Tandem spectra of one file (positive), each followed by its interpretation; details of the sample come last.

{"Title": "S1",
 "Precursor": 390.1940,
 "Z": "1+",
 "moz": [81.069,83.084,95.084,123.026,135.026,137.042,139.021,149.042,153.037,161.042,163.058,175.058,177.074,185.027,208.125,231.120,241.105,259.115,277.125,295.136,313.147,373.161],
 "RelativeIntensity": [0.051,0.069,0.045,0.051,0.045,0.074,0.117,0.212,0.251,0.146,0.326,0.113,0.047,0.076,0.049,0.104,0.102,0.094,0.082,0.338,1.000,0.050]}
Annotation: Candidate ion formulas, none certain: C18H32NO6S+ (score 0.47, explains 90%). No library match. Retention 7.6 min.

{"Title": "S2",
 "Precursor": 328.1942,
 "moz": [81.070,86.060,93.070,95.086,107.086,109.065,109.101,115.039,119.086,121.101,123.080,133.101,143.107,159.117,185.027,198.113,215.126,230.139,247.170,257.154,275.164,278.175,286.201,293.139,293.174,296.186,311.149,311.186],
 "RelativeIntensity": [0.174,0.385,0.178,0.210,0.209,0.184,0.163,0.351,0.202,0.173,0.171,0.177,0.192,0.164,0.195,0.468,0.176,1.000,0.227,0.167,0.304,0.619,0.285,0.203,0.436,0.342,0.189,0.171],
 "assignment": ["C6H9+","C4H8NO+","C7H9+","C7H11+","C8H11+","C7H9O+","C8H13+","C5H7O3+","C9H11+","C9H13+","C8H11O+","C10H13+ (loss of C7H17NO3S)","C8H15O2+ (loss of C9H15NOS)","C12H15+ (loss of C5H15NO3S)","C8H9O3S+ (loss of C9H21N)","C10H16NO3+ (loss of C7H14S)","","","C16H23O2+ (loss of CH7NOS)","","","C16H24NO3+ (loss of CH6S)","","","","","",""]}
Annotation: Tentative composition C17H30NO3S+. This ion alone may not settle the call. Estimated probability 0.74. Retention 7.7 min.

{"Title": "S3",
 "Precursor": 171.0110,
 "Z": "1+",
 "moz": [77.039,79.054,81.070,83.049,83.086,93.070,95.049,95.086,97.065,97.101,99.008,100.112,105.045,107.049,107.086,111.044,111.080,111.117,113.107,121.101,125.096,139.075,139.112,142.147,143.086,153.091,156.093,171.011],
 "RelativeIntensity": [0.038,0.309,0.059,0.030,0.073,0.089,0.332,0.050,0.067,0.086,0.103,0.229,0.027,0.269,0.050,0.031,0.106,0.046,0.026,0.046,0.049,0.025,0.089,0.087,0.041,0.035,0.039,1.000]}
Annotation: Tentative composition C7H7O3S+. Retention 7.7 min.

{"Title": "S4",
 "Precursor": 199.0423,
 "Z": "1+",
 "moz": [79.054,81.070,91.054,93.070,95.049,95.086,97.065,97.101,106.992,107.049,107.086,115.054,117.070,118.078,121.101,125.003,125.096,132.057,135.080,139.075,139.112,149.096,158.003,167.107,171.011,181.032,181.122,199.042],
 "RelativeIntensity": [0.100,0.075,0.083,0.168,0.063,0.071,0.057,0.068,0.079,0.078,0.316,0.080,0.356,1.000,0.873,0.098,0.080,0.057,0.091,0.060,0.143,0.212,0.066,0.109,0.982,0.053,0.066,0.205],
 "assignment": ["C6H7+ (loss of C3H4O3S)","C6H9+ (loss of C3H2O3S)","C7H7+ (loss of C2H4O3S)","C7H9+ (loss of C2H2O3S)","C6H7O+ (loss of C3H4O2S)","C7H11+ (loss of C2O3S)","C6H9O+ (loss of C3H2O2S)","","","C7H7O+ (loss of C2H4O2S)","C8H11+ (loss of CO3S)","C9H7+ (loss of H4O3S)","C9H9+ (loss of H2O3S)","C9H10+•","","","","","C9H11O+ (loss of O2S)","C8H11O2+ (loss of COS)","","","","","C7H7O3S+ (loss of C2H4)","C9H9O2S+ (loss of H2O)","","C9H11O3S+ precursor"]}
Annotation: Tentative composition C9H11O3S+. Possibly formed in the source. Estimated probability 0.80. Retention 7.7 min.

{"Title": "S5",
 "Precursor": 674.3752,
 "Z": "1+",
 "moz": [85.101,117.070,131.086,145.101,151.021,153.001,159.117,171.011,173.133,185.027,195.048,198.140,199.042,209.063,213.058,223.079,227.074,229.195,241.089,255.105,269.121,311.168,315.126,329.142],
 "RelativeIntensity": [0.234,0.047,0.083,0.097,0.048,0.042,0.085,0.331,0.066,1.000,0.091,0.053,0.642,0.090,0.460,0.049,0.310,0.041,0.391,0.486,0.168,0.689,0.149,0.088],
 "assignment": ["C6H13+","C9H9+","C10H11+","C11H13+","C8H7OS+","C7H5O2S+","C12H15+","C7H7O3S+","C13H17+","C8H9O3S+","C10H11O2S+","","C9H11O3S+","C11H13O2S+","C10H13O3S+","C12H15O2S+","C11H15O3S+","C17H25+","C12H17O3S+","C13H19O3S+","C14H21O3S+","C17H27O3S+","C15H23O5S+","C16H25O5S+"]}
Annotation: Tentative composition C34H60NO8S2+. This ion alone may not settle the call. Estimated probability 0.73. Retention 7.8 min.

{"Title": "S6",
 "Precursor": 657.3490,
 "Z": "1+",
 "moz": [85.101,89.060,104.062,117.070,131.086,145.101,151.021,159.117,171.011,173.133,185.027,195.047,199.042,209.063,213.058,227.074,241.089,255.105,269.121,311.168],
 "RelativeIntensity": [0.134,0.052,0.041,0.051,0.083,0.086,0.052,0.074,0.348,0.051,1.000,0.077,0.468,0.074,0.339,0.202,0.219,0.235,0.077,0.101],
 "assignment": ["C6H13+","","","C9H9+","C10H11+","C11H13+","C8H7OS+","C12H15+","C7H7O3S+","C13H17+","C8H9O3S+","C10H11O2S+","C9H11O3S+","C11H13O2S+","C10H13O3S+","C11H15O3S+","C12H17O3S+","C13H19O3S+","C14H21O3S+","C17H27O3S+"]}
Annotation: Tentative composition C34H57O8S2+. This ion alone may not settle the call. Estimated probability 0.68. Retention 7.8 min.

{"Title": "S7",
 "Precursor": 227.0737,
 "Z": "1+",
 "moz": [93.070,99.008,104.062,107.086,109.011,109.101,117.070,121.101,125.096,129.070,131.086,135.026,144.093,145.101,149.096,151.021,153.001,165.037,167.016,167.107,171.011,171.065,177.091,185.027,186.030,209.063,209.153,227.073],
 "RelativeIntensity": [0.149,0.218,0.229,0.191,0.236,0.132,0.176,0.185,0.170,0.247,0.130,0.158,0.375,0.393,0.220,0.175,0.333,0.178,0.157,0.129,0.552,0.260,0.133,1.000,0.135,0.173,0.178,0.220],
 "assignment": ["C7H9+ (loss of C4H6O3S)","C4H3O3+ (loss of C7H12S)","C8H8+•","C8H11+ (loss of C3H4O3S)","C6H5S+ (loss of C5H10O3)","C8H13+ (loss of C3H2O3S)","C9H9+ (loss of C2H6O3S)","C9H13+ (loss of C2H2O3S)","C8H13O+ (loss of C3H2O2S)","C10H9+ (loss of CH6O3S)","C10H11+ (loss of CH4O3S)","C8H7S+ (loss of C3H8O3)","C11H12+•","C11H13+ (loss of H2O3S)","C10H13O+ (loss of CH2O2S)","C8H7OS+ (loss of C3H8O2)","C7H5O2S+ (loss of C4H10O)","C9H9OS+ (loss of C2H6O2)","C8H7O2S+ (loss of C3H8O)","C10H15O2+ (loss of COS)","C7H7O3S+ (loss of C4H8)","","C11H13O2+ (loss of H2OS)","C8H9O3S+ (loss of C3H6)","","C11H13O2S+ (loss of H2O)","","C11H15O3S+ precursor"]}
Annotation: Ion C11H15O3S+, likely [M+H]+ of C11H14O3S; structure open. Estimated probability 0.85. Retention 7.8 min.

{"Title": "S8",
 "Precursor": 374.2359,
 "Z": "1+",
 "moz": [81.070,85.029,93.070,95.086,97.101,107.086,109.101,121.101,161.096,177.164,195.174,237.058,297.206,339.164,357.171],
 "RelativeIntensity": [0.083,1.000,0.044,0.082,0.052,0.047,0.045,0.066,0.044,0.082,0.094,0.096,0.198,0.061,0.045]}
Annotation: Candidate ion formulas, none certain: C19H36NO4S+ (score 0.73, explains 86%). If C19H36NO4S+: fragment formulas: 297.206 C17H29O4+, 195.174 C13H23O+, 177.164 C13H21+, 161.096 C11H13O+, 121.101 C9H13+, 109.101 C8H13+, 107.086 C8H11+, 97.101 C7H13+, 95.086 C7H11+, 93.070 C7H9+, 85.029 C4H5O2+, 81.070 C6H9+. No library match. Retention 7.8 min.

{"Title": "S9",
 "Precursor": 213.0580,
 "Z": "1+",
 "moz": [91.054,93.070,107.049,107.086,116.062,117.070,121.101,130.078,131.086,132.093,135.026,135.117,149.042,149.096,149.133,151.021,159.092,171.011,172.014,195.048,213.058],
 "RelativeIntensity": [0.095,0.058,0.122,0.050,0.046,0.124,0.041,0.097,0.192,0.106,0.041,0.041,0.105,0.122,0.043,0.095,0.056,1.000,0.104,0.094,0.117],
 "assignment": ["C7H7+ (loss of C3H6O3S)","C7H9+ (loss of C3H4O3S)","C7H7O+ (loss of C3H6O2S)","C8H11+ (loss of C2H2O3S)","","C9H9+ (loss of CH4O3S)","C9H13+ (loss of CO3S)","","C10H11+ (loss of H2O3S)","C10H12+•","C8H7S+ (loss of C2H6O3)","","C9H9S+ (loss of CH2O2 + H2O)","C10H13O+ (loss of O2S)","","C8H7OS+ (loss of C2H6O2)","","C7H7O3S+ (loss of C3H6)","","C10H11O2S+ (loss of H2O)","C10H13O3S+ precursor"]}
Annotation: Tentative composition C10H13O3S+. Estimated probability 0.79. Retention 7.8 min.

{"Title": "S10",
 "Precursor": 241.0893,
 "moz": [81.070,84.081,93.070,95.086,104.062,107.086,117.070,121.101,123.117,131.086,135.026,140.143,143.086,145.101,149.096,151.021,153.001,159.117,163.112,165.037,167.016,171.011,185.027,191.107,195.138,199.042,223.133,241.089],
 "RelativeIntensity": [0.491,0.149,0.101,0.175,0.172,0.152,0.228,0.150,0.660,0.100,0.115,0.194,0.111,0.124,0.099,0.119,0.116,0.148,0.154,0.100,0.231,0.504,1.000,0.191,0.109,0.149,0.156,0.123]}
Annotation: Mass differences fit C3H6 to 199.042, C4H8 to 185.027. By mass alone: 163.112 C11H15O+, 159.117 C12H15+, 149.096 C10H13O+, 145.101 C11H13+, 131.086 C10H11+, 123.117 C9H15+, 121.101 C9H13+, 117.070 C9H9+, 107.086 C8H11+, 95.086 C7H11+, 93.070 C7H9+, 81.070 C6H9+. Formula: undetermined. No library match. Retention 7.9 min.

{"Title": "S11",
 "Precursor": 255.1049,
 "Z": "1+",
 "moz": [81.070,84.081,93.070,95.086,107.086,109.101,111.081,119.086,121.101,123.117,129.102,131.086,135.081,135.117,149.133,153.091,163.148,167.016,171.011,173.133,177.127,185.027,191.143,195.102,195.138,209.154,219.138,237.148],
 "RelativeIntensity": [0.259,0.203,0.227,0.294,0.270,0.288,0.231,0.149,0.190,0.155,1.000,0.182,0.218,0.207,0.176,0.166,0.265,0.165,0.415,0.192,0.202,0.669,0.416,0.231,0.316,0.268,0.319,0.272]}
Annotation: By mass alone: 173.133 C13H17+, 163.148 C12H19+, 153.091 C9H13O2+, 149.133 C11H17+, 135.117 C10H15+, 135.081 C9H11O+, 131.086 C10H11+, 129.102 C6H13N2O+, 123.117 C9H15+, 121.101 C9H13+, 119.086 C9H11+, 111.081 C7H11O+, 109.101 C8H13+, 107.086 C8H11+, 95.086 C7H11+, 93.070 C7H9+, 81.070 C6H9+. Formula: undetermined. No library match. Retention 8.0 min.

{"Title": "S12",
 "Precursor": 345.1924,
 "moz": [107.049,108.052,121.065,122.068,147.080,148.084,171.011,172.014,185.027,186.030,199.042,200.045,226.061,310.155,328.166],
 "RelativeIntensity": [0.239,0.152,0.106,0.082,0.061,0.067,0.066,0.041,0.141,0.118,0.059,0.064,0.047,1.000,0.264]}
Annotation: Tentative composition C17H30NO4S+. What was isolated is the M+1 isotope of that ion. Retention 8.0 min.

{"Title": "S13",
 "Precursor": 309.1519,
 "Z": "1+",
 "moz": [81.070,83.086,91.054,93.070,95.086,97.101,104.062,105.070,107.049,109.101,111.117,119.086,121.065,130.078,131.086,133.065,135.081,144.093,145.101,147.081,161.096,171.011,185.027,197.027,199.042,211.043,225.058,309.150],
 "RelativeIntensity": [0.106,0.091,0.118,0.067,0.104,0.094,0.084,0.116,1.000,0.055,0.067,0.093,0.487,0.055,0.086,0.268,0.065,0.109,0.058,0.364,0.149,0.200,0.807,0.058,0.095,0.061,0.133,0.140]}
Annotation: Candidate ion formulas, none certain: C17H25O3S+ (score 0.88, explains 100%). If C17H25O3S+: main product ions: 225.058 C11H13O3S+, 211.043 C10H11O3S+, 199.042 C9H11O3S+, 197.027 C9H9O3S+, 185.027 C8H9O3S+, 171.011 C7H7O3S+, 161.096 C11H13O+, 147.081 C10H11O+, 145.101 C11H13+, 135.081 C9H11O+, 133.065 C9H9O+, 131.086 C10H11+, 121.065 C8H9O+, 119.086 C9H11+, 111.117 C8H15+, 109.101 C8H13+, 107.049 C7H7O+, 105.070 C8H9+, 97.101 C7H13+, 95.086 C7H11+, 93.070 C7H9+, 91.054 C7H7+, 83.086 C6H11+, 81.070 C6H9+. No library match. Retention 8.1 min.

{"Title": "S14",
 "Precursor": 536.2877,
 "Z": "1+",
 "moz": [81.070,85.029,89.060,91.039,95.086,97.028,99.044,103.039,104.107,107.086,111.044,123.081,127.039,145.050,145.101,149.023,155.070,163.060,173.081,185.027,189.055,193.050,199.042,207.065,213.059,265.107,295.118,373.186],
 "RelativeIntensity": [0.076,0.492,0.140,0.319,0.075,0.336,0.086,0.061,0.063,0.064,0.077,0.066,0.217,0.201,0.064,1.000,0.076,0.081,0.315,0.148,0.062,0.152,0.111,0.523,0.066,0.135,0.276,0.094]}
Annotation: By mass alone: 173.081 C8H13O4+, 163.060 C6H11O5+, 155.070 C8H11O3+, 145.101 C11H13+, 145.050 C6H9O4+, 127.039 C6H7O3+, 123.081 C8H11O+, 111.044 C6H7O2+, 107.086 C8H11+, 104.107 C5H14NO+, 103.039 C4H7O3+, 99.044 C5H7O2+, 97.028 C5H5O2+, 95.086 C7H11+, 91.039 C3H7O3+, 89.060 C4H9O2+, 85.029 C4H5O2+, 81.070 C6H9+. Formula: undetermined. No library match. Retention 8.1 min.

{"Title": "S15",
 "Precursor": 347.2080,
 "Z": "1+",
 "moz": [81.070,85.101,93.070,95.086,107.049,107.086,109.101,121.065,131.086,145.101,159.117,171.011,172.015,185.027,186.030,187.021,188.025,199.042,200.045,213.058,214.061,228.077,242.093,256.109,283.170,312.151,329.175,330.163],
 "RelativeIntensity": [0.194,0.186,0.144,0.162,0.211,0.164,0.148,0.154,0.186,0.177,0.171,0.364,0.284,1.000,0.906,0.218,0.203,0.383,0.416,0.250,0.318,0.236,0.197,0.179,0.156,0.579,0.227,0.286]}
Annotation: By mass alone: 159.117 C12H15+, 145.101 C11H13+, 131.086 C10H11+, 121.065 C8H9O+, 109.101 C8H13+, 107.086 C8H11+, 107.049 C7H7O+, 95.086 C7H11+, 93.070 C7H9+, 85.101 C6H13+, 81.070 C6H9+. Formula: undetermined. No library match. Retention 8.1 min.

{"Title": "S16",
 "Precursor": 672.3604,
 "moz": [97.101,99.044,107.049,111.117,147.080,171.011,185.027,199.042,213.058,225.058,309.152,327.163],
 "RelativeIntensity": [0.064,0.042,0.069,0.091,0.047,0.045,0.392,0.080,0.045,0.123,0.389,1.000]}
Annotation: Candidate ion formulas, none certain: C34H58NO8S2+ (score 0.70, explains 100%). Top candidate: [M+H]+ of C34H57NO8S2. If C34H58NO8S2+: main product ions: 327.163 C17H27O4S+, 309.152 C17H25O3S+, 225.058 C11H13O3S+, 213.058 C10H13O3S+, 199.042 C9H11O3S+, 185.027 C8H9O3S+, 171.011 C7H7O3S+, 147.080 C10H11O+, 111.117 C8H15+, 107.049 C7H7O+, 99.044 C5H7O2+, 97.101 C7H13+. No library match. Retention 8.2 min.

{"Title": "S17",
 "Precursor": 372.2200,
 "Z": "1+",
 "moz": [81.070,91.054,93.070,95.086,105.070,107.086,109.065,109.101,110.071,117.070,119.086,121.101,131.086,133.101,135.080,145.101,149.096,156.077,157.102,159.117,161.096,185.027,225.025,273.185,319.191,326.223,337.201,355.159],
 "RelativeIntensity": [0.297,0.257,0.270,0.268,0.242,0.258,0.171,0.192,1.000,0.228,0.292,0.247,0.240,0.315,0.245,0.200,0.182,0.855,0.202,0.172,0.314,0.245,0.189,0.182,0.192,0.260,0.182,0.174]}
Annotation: By mass alone: 159.117 C12H15+, 157.102 C12H13+, 156.077 C6H10N3O2+, 149.096 C10H13O+, 145.101 C11H13+, 135.080 C9H11O+, 133.101 C10H13+, 131.086 C10H11+, 121.101 C9H13+, 119.086 C9H11+, 117.070 C9H9+, 110.071 C5H8N3+, 109.101 C8H13+, 109.065 C7H9O+, 107.086 C8H11+, 105.070 C8H9+, 95.086 C7H11+, 93.070 C7H9+, 91.054 C7H7+, 81.070 C6H9+. Commonly read as 110.071 (histidine immonium), 91.054 (benzyl or tropylium), though other structures fit. Formula: undetermined. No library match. Retention 8.2 min.

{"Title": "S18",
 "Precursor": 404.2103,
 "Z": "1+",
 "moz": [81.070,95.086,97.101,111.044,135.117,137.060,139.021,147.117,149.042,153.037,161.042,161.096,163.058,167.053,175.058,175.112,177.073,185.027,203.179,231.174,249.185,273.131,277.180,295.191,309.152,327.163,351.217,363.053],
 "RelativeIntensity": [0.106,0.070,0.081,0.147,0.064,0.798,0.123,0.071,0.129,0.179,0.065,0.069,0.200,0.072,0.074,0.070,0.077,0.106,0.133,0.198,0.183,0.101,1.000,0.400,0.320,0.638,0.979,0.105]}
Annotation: By mass alone: 147.117 C11H15+, 137.060 C8H9O2+, 135.117 C10H15+, 111.044 C6H7O2+, 97.101 C7H13+, 95.086 C7H11+, 81.070 C6H9+. Formula: undetermined. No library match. Retention 8.3 min.

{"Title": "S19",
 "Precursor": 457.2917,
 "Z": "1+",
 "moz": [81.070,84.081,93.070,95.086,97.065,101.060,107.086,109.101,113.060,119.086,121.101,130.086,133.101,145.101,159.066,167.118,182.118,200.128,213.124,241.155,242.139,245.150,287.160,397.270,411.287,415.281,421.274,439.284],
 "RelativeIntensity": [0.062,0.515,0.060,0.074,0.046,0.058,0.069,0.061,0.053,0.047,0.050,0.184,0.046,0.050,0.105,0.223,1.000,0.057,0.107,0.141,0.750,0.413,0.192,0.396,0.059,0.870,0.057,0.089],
 "assignment": ["C6H9+","C5H10N+","C7H9+","C7H11+","C6H9O+","C5H9O2+","C8H11+","C8H13+","C6H9O2+","C9H11+","C9H13+","C6H12NO2+","C10H13+","C11H13+","C7H11O4+","C9H15N2O+","C10H16NO2+","C10H18NO3+","C10H17N2O3+","C12H21N2O3+","C12H20NO4+","C11H21N2O4+","C13H23N2O5+ (loss of C10H18O2)","C21H37N2O5+ (loss of C2H4O2)","","C21H39N2O6+ (loss of C2H2O)","",""]}
Annotation: Ion C23H41N2O7+, likely [M+H]+ of C23H40N2O7; structure open. Estimated probability 0.80. Retention 8.3 min.

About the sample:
Source given for the study: environmental samples
Acquired on: Q Exactive
Preparation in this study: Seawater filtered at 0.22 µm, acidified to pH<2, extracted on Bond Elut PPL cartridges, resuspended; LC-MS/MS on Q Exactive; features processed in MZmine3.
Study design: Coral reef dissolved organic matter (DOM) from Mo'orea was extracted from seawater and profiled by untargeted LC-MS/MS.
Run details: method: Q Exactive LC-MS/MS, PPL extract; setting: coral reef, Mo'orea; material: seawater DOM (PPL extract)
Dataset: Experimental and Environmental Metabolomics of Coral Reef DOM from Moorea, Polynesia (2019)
